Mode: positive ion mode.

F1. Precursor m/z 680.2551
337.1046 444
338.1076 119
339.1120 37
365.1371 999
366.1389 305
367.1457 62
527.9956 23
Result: Tentative formulas, best first: C36H39N3NaO9+ (76% of fragment height). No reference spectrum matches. Eluted at 156 s.

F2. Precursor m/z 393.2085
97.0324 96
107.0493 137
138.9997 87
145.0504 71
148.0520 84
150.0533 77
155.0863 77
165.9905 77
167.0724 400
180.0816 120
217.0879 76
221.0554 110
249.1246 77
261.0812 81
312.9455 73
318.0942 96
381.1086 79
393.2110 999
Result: By mass alone: 145.0504 C7H5N4+, 107.0493 C7H7O+. No confident formula. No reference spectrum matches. Eluted at 181 s.

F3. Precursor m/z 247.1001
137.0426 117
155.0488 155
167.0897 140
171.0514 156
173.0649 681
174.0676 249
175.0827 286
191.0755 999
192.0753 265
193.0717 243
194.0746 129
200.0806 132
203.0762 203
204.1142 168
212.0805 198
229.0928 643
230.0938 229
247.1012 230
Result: No confident formula. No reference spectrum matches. Eluted at 236 s.

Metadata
Organism or sample type: Homo sapiens
Instrument: maXis
Study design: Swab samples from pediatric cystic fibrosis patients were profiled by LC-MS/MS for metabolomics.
Method: maXis LC-MS/MS
Clinical group: pediatric cystic fibrosis
Study: Pediatric CF samples
Tags: Cystic fibrosis, pediatric
